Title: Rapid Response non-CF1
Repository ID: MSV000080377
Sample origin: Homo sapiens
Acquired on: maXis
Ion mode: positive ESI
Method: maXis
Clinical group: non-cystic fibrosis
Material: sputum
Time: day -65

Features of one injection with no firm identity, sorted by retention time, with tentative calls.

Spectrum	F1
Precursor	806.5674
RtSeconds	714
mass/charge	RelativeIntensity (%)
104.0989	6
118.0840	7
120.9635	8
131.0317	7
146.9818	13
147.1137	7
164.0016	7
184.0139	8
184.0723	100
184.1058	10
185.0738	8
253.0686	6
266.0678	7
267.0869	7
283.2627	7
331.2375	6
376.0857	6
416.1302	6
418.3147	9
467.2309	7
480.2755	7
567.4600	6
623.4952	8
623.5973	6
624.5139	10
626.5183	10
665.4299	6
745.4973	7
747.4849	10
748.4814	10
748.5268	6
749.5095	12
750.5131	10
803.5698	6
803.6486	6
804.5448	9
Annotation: Likely the lipid PC 38:6 (C46H80NO8P, [M+H]+). Estimated probability 0.74.
Peak assignments: 283.2627 C18H35O2+; 331.2375 C18H36O3P+; 748.5268 C43H75NO7P+ (loss of C3H6O); 749.5095 C43H74O8P+ (loss of C3H7N)

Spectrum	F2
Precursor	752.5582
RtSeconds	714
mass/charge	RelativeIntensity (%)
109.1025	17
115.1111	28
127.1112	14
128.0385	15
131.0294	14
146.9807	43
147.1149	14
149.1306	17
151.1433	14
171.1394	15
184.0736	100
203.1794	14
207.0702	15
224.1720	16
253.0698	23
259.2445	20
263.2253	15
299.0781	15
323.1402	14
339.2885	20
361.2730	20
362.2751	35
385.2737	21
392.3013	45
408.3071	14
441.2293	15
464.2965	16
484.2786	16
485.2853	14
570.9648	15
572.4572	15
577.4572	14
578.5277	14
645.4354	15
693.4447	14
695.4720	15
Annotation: Ion C43H79NO7P+, likely [M+H]+ of C43H78NO7P; structure open.

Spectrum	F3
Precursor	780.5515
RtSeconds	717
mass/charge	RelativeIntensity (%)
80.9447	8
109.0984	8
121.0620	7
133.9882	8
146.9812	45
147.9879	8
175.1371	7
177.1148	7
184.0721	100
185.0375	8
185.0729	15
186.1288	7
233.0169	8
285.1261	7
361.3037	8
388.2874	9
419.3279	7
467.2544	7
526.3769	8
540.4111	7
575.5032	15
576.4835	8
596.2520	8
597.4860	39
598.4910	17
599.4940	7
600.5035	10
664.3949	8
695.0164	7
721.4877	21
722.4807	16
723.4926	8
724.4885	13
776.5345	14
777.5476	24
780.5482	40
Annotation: Ion formula probably C42H80NNaO8P+. Class: Glycerophospholipids. Estimated probability 0.90.
Peak assignments: 121.0620 C6H10NaO+; 146.9812 C2H5NaO4P+; 467.2544 C23H41NaO6P+; 540.4111 C29H60NNaO4P+; 722.4807 C39H72NaO8P+•; 723.4926 C39H73NaO8P+ (loss of C3H7N); 724.4885 C38H72NNaO8P+ (loss of C4H8); 780.5482 precursor

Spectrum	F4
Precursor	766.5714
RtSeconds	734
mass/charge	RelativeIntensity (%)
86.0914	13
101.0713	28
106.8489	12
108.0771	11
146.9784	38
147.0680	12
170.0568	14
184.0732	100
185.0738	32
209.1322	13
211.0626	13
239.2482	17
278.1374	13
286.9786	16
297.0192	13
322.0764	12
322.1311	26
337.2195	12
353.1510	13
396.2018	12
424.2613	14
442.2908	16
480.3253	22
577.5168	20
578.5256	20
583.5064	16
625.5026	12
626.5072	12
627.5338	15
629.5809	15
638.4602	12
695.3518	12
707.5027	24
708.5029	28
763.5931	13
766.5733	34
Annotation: Ion formula probably C44H81NO7P+. Estimated probability 0.57.
Peak assignments: 147.0680 C9H9NO+•; 170.0568 C4H13NO4P+; 209.1322 C16H17+; 211.0626 C13H9NO2+•; 278.1374 C15H20NO4+; 322.1311 C17H23O4P+•; 424.2613 C23H39NO4P+; 442.2908 C20H45NO7P+; 480.3253 C27H47NO4P+; 577.5168 C37H69O4+ (loss of C7H12NO3P); 583.5064 C39H67O3+ (loss of C5H14NO4P); 626.5072 C33H73NO7P+ (loss of C11H8); 627.5338 C41H71O4+ (loss of C3H10NO3P); 707.5027 C41H72O7P+ (loss of C3H9N); 766.5733 precursor

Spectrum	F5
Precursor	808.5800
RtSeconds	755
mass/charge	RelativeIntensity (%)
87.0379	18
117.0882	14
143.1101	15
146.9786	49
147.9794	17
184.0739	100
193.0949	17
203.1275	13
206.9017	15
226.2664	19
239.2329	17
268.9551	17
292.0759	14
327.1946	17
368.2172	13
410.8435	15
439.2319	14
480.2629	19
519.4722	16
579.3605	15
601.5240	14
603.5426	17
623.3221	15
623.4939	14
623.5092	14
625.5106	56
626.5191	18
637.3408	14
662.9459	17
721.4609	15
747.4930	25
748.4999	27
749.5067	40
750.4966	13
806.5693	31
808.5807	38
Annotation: A weak lead: PC 38:5, C46H82NO8P, [M+H]+.

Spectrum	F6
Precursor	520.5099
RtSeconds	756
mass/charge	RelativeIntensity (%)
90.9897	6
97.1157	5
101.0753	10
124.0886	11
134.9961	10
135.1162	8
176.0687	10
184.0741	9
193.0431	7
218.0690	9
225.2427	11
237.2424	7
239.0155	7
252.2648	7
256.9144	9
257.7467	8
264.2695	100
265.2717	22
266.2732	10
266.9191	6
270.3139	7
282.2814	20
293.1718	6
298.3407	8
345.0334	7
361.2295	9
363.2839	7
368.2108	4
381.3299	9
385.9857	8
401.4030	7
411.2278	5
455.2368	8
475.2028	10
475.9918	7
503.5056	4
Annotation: Likely the lipid Cer 34:1;O2 (C34H67NO3, [M+H-H2O]+). Estimated probability 0.90.
Peak assignments: 135.1162 C10H15+; 264.2695 C18H34N+; 270.3139 C18H40N+

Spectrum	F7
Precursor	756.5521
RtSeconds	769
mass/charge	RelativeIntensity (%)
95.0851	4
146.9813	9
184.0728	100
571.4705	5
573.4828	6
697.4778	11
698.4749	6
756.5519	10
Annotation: Likely the lipid PC 34:3 (C42H78NO8P, [M+H]+). Estimated probability 0.74.
Peak assignments: 95.0851 C7H11+; 571.4705 C37H63O4+ (loss of C5H16NO4P); 697.4778 C39H70O8P+ (loss of C3H9N); 698.4749 C38H69NO8P+ (loss of C4H10); 756.5519 precursor

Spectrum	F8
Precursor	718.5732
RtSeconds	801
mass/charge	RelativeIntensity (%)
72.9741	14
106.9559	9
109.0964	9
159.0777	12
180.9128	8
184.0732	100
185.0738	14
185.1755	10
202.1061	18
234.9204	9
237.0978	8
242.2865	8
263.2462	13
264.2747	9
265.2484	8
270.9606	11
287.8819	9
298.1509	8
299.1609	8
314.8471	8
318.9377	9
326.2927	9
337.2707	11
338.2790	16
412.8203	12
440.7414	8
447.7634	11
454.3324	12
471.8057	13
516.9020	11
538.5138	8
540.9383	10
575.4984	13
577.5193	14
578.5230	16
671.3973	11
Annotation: A weak lead: PC O-32:1, C40H80NO7P, [M+H]+.
